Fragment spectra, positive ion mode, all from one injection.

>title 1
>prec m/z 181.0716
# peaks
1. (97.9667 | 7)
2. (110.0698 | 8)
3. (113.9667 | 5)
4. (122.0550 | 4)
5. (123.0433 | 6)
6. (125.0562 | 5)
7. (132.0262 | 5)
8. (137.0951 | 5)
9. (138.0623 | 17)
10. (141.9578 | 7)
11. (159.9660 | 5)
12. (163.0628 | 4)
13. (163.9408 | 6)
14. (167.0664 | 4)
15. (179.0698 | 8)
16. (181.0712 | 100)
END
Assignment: Best ion formula, uncertain: C7H9N4O2+. Retention 64 s.

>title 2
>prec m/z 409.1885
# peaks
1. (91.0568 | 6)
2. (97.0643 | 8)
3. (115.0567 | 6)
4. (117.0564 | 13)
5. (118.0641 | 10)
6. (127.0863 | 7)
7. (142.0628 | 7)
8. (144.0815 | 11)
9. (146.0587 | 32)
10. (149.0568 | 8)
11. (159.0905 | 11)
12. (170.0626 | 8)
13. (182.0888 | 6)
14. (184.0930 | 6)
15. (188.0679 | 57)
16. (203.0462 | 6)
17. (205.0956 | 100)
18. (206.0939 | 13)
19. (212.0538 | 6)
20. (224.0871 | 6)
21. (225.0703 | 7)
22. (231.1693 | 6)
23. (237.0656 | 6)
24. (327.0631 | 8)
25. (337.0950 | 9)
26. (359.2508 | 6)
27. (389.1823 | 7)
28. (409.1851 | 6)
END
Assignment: Best ion formula, uncertain: C22H25N4O4+. Confidence 0.69. Retention 73 s.
Peaks: 97.0643: C6H9O+; 118.0641: C8H8N+; 127.0863: C6H11N2O+; 142.0628: C10H8N+; 144.0815: C10H10N+; 146.0587: C9H8NO+; 159.0905: C10H11N2+; 205.0956: C11H13N2O2+; 206.0939: C15H12N+; 237.0656: C14H9N2O2+; 337.0950: C17H13N4O4+ (C5H12 lost); 409.1851: precursor

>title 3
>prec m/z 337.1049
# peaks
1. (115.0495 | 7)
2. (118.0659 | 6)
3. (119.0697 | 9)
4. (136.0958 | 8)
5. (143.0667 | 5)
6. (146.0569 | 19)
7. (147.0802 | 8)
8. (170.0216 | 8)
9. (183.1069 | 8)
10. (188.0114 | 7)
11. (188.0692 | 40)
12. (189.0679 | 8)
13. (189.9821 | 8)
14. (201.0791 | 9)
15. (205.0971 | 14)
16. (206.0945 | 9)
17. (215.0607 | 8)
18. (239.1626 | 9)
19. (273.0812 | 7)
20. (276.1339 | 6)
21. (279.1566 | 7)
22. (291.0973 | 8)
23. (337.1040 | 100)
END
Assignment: Ion C15H17N2O7+, likely [M+H]+ of C15H16N2O7; structure open. Confidence 0.71. Retention 84 s.
Candidates for C15H16N2O7 [M+H]+, with the chance of each: 0.14 O=C(O)C(Cc1c[nH]c2ccccc12)NC(=O)C(O)C(O)C(=O)O (in silico); 0.86 none of these
Peaks: 115.0495: C4H7N2O2+; 118.0659: C8H8N+; 119.0697: C5H11O3+; 147.0802: C10H11O+; 188.0692: C11H10NO2+; 205.0971: C11H13N2O2+; 291.0973: C14H15N2O5+ (CH2O2 lost); 337.1040: precursor

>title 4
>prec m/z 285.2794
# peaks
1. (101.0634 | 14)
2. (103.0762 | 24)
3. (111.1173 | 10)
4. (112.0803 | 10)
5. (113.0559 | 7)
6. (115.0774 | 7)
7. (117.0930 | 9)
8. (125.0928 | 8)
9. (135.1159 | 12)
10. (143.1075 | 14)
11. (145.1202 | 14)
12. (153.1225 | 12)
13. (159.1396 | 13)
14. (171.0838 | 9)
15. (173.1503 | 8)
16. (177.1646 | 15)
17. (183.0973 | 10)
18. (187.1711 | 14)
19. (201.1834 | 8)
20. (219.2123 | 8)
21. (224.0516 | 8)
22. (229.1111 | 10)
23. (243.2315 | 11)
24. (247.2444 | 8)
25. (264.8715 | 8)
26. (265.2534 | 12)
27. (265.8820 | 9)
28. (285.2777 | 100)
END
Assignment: Best ion formula, uncertain: C18H37O2+. Retention 95 s.

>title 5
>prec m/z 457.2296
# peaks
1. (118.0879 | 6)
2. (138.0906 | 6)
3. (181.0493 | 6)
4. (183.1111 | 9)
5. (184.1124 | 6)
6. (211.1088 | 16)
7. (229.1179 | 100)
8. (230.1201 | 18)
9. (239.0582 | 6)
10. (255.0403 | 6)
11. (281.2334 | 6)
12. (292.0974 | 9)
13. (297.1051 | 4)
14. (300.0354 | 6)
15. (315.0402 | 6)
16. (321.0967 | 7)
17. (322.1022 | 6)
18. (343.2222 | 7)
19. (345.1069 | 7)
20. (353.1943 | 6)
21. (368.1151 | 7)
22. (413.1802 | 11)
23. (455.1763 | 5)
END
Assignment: Tentatively Pyroglutamylvaline, CC(C)C(NC(=O)C1CCC(=O)N1)C(=O)O or a related isomer (C10H16N2O4, [2M+H]+). This ion alone may not settle the call. Confidence 0.56. Retention 97 s.
Peaks: 138.0906: C8H12NO+; 183.1111: C9H15N2O2+; 184.1124: C13H14N+; 229.1179: C10H17N2O4+; 281.2334: C15H29N4O+; 343.2222: C17H31N2O5+

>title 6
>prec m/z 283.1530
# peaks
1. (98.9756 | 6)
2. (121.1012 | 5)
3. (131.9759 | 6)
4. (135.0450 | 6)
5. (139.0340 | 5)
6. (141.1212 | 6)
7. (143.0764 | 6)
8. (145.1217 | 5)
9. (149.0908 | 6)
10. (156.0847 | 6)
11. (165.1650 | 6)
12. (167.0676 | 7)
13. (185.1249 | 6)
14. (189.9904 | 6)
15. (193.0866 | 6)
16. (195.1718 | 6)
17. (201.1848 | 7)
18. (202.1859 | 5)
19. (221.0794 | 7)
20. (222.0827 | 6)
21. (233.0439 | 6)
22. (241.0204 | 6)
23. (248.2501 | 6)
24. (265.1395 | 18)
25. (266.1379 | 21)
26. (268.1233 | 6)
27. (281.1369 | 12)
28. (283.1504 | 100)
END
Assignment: Best ion formula, uncertain: C15H23O5+. This scan alone may not settle the call. Retention 149 s.

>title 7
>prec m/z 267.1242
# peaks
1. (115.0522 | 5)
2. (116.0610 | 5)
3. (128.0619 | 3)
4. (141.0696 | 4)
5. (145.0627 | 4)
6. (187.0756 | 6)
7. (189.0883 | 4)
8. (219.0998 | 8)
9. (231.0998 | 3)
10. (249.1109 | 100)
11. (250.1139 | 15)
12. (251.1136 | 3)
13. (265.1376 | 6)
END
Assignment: Best ion formula, uncertain: C14H19O5+. This scan alone may not settle the call. Confidence 0.64. Retention 163 s.
Peaks: 115.0522: C9H7+; 145.0627: C10H9O+; 187.0756: C12H11O2+ (C2H8O3 lost); 219.0998: C13H15O3+ (CH4O2 lost); 249.1109: C14H17O4+ (H2O lost)

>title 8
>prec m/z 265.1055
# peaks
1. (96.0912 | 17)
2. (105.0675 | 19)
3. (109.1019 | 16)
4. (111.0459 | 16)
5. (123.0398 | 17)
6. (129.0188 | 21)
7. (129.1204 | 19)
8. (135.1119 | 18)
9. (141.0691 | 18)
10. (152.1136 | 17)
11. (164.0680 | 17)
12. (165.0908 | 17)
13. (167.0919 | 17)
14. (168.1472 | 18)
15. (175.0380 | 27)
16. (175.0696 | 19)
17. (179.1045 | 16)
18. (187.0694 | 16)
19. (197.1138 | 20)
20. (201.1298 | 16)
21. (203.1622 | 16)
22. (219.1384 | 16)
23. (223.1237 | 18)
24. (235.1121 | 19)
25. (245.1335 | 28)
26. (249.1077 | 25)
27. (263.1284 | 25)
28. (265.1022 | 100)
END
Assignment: Best ion formula, uncertain: C14H17O5+. This scan alone may not settle the call. Much of the strong signal is not assigned to this ion. Retention 167 s.

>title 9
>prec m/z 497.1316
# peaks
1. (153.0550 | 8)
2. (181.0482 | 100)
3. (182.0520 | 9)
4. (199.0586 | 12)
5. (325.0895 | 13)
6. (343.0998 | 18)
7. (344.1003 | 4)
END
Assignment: Ion C22H25O13+, likely [M+H]+ of C22H24O13; structure open. Confidence 0.96. Retention 174 s.
Candidates for C22H24O13 [M+H]+, with the chance of each: 0.24 COc1cc(C(=O)OCC2OC(Oc3ccc(O)c(C(=O)O)c3)C(O)C(O)C2O)cc(OC)c1O; 0.76 none of these
Peaks: 153.0550: C8H9O3+; 181.0482: C9H9O4+; 199.0586: C9H11O5+; 325.0895: C15H17O8+; 343.0998: C15H19O9+

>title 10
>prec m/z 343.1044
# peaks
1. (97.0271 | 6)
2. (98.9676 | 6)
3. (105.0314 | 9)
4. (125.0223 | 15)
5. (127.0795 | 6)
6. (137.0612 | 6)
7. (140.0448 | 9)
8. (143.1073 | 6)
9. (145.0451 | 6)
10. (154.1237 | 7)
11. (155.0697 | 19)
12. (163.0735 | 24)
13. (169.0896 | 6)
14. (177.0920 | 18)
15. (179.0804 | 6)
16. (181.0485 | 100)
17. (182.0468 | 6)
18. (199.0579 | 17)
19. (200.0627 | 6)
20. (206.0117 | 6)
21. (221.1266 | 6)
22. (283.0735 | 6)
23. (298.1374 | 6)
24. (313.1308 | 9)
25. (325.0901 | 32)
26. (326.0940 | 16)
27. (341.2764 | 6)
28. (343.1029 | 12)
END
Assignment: Ion C15H19O9+, likely [M+H-H2O]+ of C15H20O10; structure open. This scan alone may not settle the call. Confidence 0.83. Retention 174 s.
Candidates, with the chance of each: 0.43 COc1cc(C(=O)OCC2OC(O)C(O)C(O)C2O)cc(OC)c1O as [M+H-H2O]+; 0.04 COc1cc2cc(OC)c1OC1OC(COC2=O)C(O)C(O)C1O as [M+H]+; 0.04 COc1cc(C(=O)OC2C(O)OC(CO)C(O)C2O)cc(OC)c1O as [M+H-H2O]+; 0.03 COc1cc(C(=O)OCC(O)C(O)C(O)C(O)C=O)cc(OC)c1O as [M+H-H2O]+ (in silico); 0.46 none of these
Peaks: 97.0271: C5H5O2+; 105.0314: C7H5O+; 125.0223: C6H5O3+; 143.1073: C8H15O2+; 155.0697: C8H11O3+; 163.0735: C10H11O2+; 177.0920: C11H13O2+; 181.0485: C9H9O4+; 199.0579: C9H11O5+; 325.0901: C15H17O8+ (H2O lost); 343.1029: precursor

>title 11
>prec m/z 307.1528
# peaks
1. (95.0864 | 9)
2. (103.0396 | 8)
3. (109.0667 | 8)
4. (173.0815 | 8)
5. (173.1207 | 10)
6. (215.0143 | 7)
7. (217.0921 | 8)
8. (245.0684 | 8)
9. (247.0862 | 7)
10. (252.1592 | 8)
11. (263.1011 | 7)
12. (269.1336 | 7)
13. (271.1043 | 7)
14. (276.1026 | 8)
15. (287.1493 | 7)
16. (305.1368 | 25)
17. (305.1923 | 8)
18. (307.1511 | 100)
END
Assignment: Best ion formula, uncertain: C15H24NaO5+. This ion alone may not settle the call. Retention 184 s.

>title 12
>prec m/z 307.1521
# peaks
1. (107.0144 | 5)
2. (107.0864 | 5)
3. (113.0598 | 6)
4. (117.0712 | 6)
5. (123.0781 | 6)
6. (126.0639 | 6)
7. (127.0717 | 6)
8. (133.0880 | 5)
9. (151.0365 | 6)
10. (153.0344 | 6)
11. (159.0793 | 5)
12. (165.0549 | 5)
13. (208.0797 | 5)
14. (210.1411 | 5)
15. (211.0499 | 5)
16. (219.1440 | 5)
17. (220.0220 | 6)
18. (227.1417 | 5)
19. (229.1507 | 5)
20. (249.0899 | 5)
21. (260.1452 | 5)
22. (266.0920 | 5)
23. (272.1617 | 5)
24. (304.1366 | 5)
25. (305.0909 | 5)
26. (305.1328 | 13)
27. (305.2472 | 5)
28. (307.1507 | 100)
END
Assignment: Best ion formula, uncertain: C15H24NaO5+. Retention 187 s.

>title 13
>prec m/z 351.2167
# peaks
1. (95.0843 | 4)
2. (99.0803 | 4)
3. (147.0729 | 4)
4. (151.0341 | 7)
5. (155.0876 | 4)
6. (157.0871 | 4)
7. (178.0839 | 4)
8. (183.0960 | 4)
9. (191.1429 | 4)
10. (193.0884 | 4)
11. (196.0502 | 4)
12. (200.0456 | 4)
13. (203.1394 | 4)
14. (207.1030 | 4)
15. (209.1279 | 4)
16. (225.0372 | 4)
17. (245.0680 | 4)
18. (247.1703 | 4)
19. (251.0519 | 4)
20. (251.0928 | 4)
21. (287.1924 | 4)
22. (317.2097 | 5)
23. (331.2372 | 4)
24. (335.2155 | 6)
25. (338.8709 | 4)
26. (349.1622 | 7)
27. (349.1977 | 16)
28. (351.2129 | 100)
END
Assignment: Best ion formula, uncertain: C20H31O5+. Retention 222 s.

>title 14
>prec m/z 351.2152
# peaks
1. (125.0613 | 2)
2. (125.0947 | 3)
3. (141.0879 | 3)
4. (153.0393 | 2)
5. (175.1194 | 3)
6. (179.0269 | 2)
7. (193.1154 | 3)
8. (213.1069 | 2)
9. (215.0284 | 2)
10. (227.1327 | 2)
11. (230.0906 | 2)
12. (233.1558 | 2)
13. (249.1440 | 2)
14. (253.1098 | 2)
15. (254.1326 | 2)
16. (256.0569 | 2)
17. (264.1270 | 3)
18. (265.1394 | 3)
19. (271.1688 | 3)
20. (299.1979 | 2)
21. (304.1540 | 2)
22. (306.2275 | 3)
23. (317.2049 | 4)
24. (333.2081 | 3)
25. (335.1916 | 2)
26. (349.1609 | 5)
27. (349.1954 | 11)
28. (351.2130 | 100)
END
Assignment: Best ion formula, uncertain: C18H32NaO5+. This ion alone may not settle the call. Retention 223 s.

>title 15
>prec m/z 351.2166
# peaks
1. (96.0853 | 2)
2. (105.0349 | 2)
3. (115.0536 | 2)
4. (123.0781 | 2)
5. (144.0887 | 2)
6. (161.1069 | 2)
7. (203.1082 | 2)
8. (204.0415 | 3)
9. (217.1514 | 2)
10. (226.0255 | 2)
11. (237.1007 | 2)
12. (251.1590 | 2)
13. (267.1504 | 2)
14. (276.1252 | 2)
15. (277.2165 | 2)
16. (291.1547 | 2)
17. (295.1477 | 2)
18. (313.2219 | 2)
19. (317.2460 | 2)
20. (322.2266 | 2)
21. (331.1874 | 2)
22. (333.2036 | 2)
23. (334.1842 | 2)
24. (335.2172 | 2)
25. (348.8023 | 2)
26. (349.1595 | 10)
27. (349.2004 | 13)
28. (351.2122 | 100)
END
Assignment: Best ion formula, uncertain: C18H32NaO5+. This ion alone may not settle the call. Retention 224 s.

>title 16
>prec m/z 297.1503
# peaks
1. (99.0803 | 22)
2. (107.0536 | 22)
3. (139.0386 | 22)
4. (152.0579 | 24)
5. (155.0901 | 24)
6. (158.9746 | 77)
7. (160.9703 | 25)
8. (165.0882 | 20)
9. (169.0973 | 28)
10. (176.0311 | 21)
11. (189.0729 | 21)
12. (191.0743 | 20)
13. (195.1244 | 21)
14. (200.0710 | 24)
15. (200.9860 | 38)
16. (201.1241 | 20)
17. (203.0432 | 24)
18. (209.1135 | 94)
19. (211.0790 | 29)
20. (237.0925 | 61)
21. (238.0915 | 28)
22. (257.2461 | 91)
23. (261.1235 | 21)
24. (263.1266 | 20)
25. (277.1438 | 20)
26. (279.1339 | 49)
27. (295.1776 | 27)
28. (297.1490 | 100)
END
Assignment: Best ion formula, uncertain: C19H21O3+. This scan alone may not settle the call. Retention 228 s.

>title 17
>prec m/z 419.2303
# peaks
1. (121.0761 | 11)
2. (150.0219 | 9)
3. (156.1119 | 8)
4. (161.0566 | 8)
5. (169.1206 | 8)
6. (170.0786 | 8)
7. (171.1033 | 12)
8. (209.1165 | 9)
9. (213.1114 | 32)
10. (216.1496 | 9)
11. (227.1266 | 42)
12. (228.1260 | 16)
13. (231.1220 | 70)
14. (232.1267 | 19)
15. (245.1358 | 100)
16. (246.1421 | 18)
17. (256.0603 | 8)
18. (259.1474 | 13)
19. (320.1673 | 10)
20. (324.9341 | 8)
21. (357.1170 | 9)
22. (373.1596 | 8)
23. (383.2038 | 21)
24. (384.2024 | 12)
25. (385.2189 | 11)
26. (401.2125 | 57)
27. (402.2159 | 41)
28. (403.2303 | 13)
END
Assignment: Best ion formula, uncertain: C20H35O9+. Retention 242 s.
Peaks: 169.1206: C10H17O2+; 209.1165: C12H17O3+; 213.1114: C11H17O4+; 227.1266: C12H19O4+; 231.1220: C11H19O5+; 245.1358: C12H21O5+; 383.2038: C20H31O7+ (2 H2O lost); 401.2125: C20H33O8+ (H2O lost)

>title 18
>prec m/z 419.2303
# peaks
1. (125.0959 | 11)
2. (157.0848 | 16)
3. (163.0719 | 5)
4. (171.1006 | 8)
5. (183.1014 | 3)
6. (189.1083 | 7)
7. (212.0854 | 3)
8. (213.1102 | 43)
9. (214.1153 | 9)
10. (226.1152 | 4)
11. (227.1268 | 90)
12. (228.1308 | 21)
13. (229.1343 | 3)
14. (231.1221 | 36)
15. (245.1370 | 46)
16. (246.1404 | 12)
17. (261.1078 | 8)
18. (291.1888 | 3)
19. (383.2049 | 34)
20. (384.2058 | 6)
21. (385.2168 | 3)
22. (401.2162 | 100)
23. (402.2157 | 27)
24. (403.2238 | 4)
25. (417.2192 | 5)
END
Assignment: Best ion formula, uncertain: C20H35O9+. Retention 244 s.
Peaks: 125.0959: C8H13O+; 157.0848: C8H13O3+; 171.1006: C9H15O3+; 213.1102: C11H17O4+; 227.1268: C12H19O4+; 231.1221: C11H19O5+; 245.1370: C12H21O5+; 383.2049: C20H31O7+ (2 H2O lost); 401.2162: C20H33O8+ (H2O lost)

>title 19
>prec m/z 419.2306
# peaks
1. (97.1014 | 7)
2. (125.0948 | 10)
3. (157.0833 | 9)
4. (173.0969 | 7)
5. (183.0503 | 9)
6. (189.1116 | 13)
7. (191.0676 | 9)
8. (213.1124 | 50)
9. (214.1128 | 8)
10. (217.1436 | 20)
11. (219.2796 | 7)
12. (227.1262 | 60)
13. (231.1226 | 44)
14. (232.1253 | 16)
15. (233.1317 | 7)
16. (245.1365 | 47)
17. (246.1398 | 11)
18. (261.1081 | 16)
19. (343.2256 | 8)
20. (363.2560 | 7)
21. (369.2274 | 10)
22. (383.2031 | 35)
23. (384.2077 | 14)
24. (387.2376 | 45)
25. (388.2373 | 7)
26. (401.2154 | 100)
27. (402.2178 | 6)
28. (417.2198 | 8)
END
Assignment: Best ion formula, uncertain: C20H35O9+. Retention 246 s.
Peaks: 97.1014: C7H13+; 125.0948: C8H13O+; 157.0833: C8H13O3+; 173.0969: C12H13O+; 183.0503: C5H11O7+; 189.1116: C9H17O4+; 191.0676: C11H11O3+; 213.1124: C11H17O4+; 217.1436: C11H21O4+; 227.1262: C12H19O4+; 231.1226: C11H19O5+; 245.1365: C12H21O5+; 383.2031: C20H31O7+ (2 H2O lost); 401.2154: C20H33O8+ (H2O lost)

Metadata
Sample origin: Homo sapiens
Mass spectrometer: maXis
Material: skin swab
Study: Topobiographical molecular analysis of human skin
